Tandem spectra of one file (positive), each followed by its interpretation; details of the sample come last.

Scan(spectrum_id="S1", precursor_mz=549.2741, mz=[549.2762,377.0929,489.2173,433.1539,321.0318,59.0629,532.2767,147.0213,532.3011,119.0865], intensity=[999,449,396,250,157,110,109,36,36,27], ann=["C35H37N2O4+ (precursor)","C24H13N2O3+","C32H29N2O3+","C28H21N2O3+","","","C35H36N2O3+•","","","C9H11+"])
Result: Best ion formula, uncertain: C35H37N2O4+. Retention time: 2.2 min.
Structure candidates for C35H36N2O4 [M+H]+, most likely first: 13% CCCCN(CCC(C)O)c1ccc2c(c1)Oc1cc(C)c(Nc3ccccc3)cc1C21OC(=O)c2ccccc21 (in silico); 87% other

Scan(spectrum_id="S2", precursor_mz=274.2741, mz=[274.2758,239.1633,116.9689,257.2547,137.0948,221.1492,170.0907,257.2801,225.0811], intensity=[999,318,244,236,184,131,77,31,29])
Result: Best ion formula, uncertain: C16H36NO2+. Retention time: 2.3 min.

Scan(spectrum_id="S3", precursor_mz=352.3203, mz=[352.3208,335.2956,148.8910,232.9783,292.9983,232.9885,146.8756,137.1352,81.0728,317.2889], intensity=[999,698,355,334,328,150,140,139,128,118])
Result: The ion is C22H42NO2+. Retention time: 2.4 min.

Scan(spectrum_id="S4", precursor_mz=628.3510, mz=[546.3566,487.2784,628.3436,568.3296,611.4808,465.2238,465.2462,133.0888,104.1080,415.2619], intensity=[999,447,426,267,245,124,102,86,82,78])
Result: Precursor loses C2H4O2 to 568.3296. Small ions: 104.1080 C5H14NO+. Retention time: 2.5 min.

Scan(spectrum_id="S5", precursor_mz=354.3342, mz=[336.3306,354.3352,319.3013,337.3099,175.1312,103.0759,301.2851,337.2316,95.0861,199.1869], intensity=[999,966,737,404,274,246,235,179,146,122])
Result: Best ion formula, uncertain: C22H44NO2+. Retention time: 2.7 min.

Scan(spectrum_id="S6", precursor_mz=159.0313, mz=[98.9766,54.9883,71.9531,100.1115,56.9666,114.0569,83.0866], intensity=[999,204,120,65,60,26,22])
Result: Likely inorganic or metal-containing ion. Retention time: 3.0 min.

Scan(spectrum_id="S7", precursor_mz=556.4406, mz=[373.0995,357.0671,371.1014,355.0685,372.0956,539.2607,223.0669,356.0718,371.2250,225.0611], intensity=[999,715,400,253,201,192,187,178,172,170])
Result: Ion C28H62NO9+, likely [M+NH4]+ of C28H58O9; structure open. Much of the strong signal is not assigned to this ion. Retention time: 3.0 min.

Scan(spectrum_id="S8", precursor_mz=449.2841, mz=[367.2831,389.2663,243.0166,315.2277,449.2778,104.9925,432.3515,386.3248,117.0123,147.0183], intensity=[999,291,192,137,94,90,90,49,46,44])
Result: Precursor loses C2H4O2 to 389.2663. Ranked ion formulas (unconfirmed): C21H41N2O8+ (67% of fragment height). Retention time: 3.3 min.

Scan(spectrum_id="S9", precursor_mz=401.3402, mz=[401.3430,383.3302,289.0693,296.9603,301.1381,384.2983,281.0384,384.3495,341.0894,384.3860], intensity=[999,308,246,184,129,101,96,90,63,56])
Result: The ion is C27H45O2+. Retention time: 3.6 min.

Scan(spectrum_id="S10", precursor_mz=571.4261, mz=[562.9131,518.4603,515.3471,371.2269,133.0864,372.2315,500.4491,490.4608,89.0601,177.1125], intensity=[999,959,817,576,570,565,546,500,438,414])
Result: Small ions: 89.0601 C4H9O2+. Retention time: 3.7 min.

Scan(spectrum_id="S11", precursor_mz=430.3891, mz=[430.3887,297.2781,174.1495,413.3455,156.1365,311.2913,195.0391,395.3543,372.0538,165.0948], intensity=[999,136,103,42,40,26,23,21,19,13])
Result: Precursor loses H2O + NH3 to 395.3543. Retention time: 4.4 min.

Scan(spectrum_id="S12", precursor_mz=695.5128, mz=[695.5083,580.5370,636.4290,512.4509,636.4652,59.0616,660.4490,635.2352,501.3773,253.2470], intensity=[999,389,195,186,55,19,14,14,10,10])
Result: The ion is C37H73N2NaO6P+. Retention time: 4.6 min.

Scan(spectrum_id="S13", precursor_mz=610.4718, mz=[431.3884,610.4647,165.0908,593.4390,355.0770,355.0558], intensity=[999,496,265,135,41,23], ann=["C29H51O2+","C35H64NO7+ (precursor)","C10H13O2+","C35H61O7+","",""])
Result: [M+NH4]+ of C35H60O7; a weak lead is Cc1c(C)c2c(c(C)c1OC1OC(CO)C(O)C(O)C1O)CCC(C)(CCCC(C)CCCC(C)CCCC(C)C)O2 or something close to it. Class: Prenol lipids. Retention time: 5.1 min.
Structure candidates for C35H60O7 [M+NH4]+, most likely first: 68% Cc1c(C)c2c(c(C)c1OC1OC(CO)C(O)C(O)C1O)CCC(C)(CCCC(C)CCCC(C)CCCC(C)C)O2; 5% Cc1c(C)c2c(c(C)c1OC1OC(C(O)CO)C(O)C1O)CCC(C)(CCCC(C)CCCC(C)CCCC(C)C)O2; 27% other

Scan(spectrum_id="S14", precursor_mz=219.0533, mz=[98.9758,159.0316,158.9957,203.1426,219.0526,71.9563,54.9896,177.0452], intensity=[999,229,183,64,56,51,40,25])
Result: Likely metal adduct ion. Retention time: 5.5 min.

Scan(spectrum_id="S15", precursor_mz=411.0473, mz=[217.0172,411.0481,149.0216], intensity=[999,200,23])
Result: Ranked ion formulas (unconfirmed): C19H16NaO7S+ (100% of fragment height); C16H20BrN4O2S+ (100% of fragment height). Retention time: 5.6 min.

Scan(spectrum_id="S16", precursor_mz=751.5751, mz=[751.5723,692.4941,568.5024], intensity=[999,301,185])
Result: The ion is C41H81N2NaO6P+. A better scan would help confirm this. Retention time: 6.1 min.

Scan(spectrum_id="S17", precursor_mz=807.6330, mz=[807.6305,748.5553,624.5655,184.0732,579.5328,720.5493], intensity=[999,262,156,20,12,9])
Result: The ion is C45H89N2NaO6P+. Retention time: 7.3 min.

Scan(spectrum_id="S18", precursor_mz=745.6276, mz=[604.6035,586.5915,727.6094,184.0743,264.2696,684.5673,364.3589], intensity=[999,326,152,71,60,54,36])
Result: Ranked ion formulas (unconfirmed): C42H85N2O8+ (83% of fragment height). Retention time: 7.8 min.

Scan(spectrum_id="S19", precursor_mz=815.6111, mz=[184.0735,797.6863,813.0891,184.9634,125.0003,184.8500,185.1688,86.0979,185.0696], intensity=[999,234,134,81,76,46,36,33,23], ann=["C5H15NO4P+","","","","C2H6O4P+","","","",""])
Result: Probably SM 43:8;O2, C48H83N2O6P, as [M+H]+. Retention time: 8.3 min.

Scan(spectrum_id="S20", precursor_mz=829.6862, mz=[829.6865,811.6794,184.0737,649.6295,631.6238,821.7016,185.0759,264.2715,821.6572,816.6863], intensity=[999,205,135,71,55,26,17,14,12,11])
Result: Precursor loses H2O to 811.6794, C6H12O6 to 649.6295. Retention time: 8.3 min.

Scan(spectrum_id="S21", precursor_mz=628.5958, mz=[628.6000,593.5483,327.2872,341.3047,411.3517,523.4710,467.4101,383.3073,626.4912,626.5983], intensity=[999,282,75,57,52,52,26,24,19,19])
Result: The ion is C40H79NNaO2+. This ion alone may not settle the call. Retention time: 8.7 min.

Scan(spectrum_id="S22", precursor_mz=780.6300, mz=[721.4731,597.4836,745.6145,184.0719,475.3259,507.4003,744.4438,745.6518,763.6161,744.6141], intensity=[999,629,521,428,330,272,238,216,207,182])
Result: Precursor loses 2 H2O to 744.6141. Retention time: 8.7 min.

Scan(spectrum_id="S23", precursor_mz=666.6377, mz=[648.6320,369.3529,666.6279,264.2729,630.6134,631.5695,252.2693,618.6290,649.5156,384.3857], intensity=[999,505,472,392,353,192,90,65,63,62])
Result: Best ion formula, uncertain: C42H84NO4+. This spectrum alone may not be enough to confirm it. Retention time: 8.8 min.

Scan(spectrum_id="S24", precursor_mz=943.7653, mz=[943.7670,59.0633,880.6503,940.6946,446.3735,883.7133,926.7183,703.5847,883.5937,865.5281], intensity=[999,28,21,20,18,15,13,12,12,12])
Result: Best ion formula, uncertain: C57H103N2O8+. This ion alone may not settle the call. Retention time: 8.8 min.

Scan(spectrum_id="S25", precursor_mz=634.6488, mz=[634.6484,616.6357,266.2841,368.3877,284.2951,268.3003], intensity=[999,309,239,97,38,12], ann=["C42H84NO2+ (precursor)","","C18H36N+","C24H50NO+","C18H38NO+",""])
Result: The ion is C42H84NO2+. Retention time: 9.1 min.

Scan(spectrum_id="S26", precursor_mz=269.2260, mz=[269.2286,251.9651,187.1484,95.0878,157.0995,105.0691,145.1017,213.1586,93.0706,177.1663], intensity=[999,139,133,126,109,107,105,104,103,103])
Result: Best ion formula, uncertain: C20H29+. Retention time: 9.2 min.

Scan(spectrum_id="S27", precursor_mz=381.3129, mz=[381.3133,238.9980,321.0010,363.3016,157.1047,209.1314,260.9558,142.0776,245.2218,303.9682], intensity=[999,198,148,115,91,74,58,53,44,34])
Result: Best ion formula, uncertain: C27H41O+. This spectrum alone may not be enough to confirm it. Retention time: 9.2 min.

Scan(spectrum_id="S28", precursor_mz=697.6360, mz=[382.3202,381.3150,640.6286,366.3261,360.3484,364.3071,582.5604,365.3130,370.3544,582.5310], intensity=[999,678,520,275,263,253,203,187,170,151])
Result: Ranked ion formulas (unconfirmed): C42H86N2O3P+ (82% of fragment height). Retention time: 9.2 min.

Scan(spectrum_id="S29", precursor_mz=698.6306, mz=[370.3553,371.3572,369.3530,453.3959,509.4515,439.3784,425.3649,481.4271,467.4067,411.3446], intensity=[999,628,552,489,464,414,380,346,162,110], ann=["","C26H45N+•","C27H45+","C28H53O4+","","C27H51O4+","C26H49O4+","C30H57O4+","",""])
Result: The ion is C42H84NO6+. Retention time: 9.3 min.

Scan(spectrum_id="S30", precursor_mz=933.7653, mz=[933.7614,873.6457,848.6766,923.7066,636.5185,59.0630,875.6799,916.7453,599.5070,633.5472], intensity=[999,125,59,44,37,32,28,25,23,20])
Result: Best ion formula, uncertain: C59H101N2O6+. This ion alone may not settle the call. Retention time: 10.0 min.

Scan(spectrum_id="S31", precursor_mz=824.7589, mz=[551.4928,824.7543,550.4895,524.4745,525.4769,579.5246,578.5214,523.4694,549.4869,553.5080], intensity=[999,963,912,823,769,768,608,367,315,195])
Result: Best ion formula, uncertain: C51H100NO6+. The selected precursor is its M+2 isotope peak. Retention time: 10.4 min.

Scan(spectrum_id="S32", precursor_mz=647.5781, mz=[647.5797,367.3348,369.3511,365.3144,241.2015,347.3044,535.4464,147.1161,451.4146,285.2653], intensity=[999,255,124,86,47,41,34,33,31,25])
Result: Unassigned. Retention time: 10.6 min.

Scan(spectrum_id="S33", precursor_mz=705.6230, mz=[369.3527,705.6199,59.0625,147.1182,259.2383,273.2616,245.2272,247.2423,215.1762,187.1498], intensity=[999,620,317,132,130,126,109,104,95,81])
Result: Small ions: 147.1182 C11H15+. Retention time: 10.6 min.

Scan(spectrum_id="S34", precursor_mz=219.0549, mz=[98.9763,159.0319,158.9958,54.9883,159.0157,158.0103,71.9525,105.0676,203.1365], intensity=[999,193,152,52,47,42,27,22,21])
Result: Likely metal adduct ion. Retention time: 11.2 min.

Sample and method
Organism: Homo sapiens
Sample metadata: time: baseline before first ECT; treatment: electroconvulsive therapy; method: QTOF positive mode; material: blood plasma; clinical group: treatment-resistant depression
Data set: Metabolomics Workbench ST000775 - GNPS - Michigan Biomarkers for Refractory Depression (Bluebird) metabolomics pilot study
